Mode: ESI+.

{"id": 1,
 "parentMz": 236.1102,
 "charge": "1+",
 "peakList": [[55.055,2],[57.070,2],[83.050,16,"C5H7O+"],[91.055,2],[119.073,4],[152.053,57,"C8H10NS+"],[154.068,8,"C8H12NS+"],[180.047,14,"C9H10NOS+"],[194.100,3,"C11H16NS+"],[236.110,100,"precursor"]]}
Result: C13H18NOS+; most likely C13H17NOS as [M+H]+. No structure assigned. Retention 3.7 min.

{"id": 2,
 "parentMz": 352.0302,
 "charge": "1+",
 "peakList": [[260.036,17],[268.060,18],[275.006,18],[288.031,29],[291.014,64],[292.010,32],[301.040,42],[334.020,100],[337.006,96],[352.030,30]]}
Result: Mass differences fit H2O to 334.020, C2H4O2 to 292.010. No formula scored well. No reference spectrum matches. Retention 3.7 min.

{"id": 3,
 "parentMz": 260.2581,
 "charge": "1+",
 "peakList": [[124.112,2],[198.221,100,"C13H28N+"],[198.243,3],[204.138,4],[214.122,3],[222.183,2],[242.248,19,"C15H32NO+"],[245.104,3],[260.260,17,"precursor"]]}
Result: C15H34NO2+; most likely C15H33NO2 as [M+H]+. No structure assigned. Retention 3.7 min.

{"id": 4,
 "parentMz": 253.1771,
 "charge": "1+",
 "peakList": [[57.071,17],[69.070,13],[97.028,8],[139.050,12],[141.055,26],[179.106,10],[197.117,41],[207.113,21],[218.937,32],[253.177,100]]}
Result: Fragments with one fitting formula: 69.070 C5H9+. No formula scored well. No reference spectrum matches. Retention 3.7 min.

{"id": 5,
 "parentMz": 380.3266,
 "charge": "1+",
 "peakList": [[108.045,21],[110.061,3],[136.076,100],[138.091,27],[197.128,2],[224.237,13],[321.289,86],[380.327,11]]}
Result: Formula candidates: C22H42N3O2+ (score 0.86, explains 93%). The first would be C22H41N3O2 as [M+H]+. If C22H42N3O2+: assigned ions: 321.289 C20H37N2O+, 224.237 C15H30N+, 138.091 C8H12NO+, 136.076 C8H10NO+, 108.045 C6H6NO+. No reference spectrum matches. Retention 3.8 min.

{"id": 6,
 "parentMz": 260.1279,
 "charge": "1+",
 "peakList": [[91.054,7,"C7H7+"],[117.070,5,"C9H9+"],[119.049,13,"C8H7O+"],[151.075,100,"C9H11O2+"],[193.085,4,"C11H13O3+"],[198.221,51],[204.137,11],[218.117,43,"C13H16NO2+"],[242.247,9],[260.127,10,"precursor"]]}
Result: C15H18NO3+; most likely C15H17NO3 as [M+H]+. No structure assigned. Retention 3.8 min.

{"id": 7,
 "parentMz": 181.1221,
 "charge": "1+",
 "peakList": [[55.055,23,"C4H7+"],[93.070,18,"C7H9+"],[107.086,28,"C8H11+"],[111.044,100,"C6H7O2+"],[121.065,15,"C8H9O+"],[125.060,29,"C7H9O2+"],[135.080,21,"C9H11O+"],[135.117,22,"C10H15+"],[145.101,17,"C11H13+"],[163.111,17,"C11H15O+"]]}
Result: C11H17O2+; most likely C11H16O2 as [M+H]+. No structure assigned. Retention 3.8 min.

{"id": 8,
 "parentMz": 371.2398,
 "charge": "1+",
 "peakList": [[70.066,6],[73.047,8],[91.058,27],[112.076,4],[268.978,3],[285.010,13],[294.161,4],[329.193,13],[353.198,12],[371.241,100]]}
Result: Likely calcium adduct ion: CaC18H39N2OS+. Retention 3.9 min.

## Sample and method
Sample origin: Streptomyces sp.
Mass spectrometer: Q Exactive HF
Study: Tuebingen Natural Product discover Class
Keywords: Natural compounds, Streptomyces
Repository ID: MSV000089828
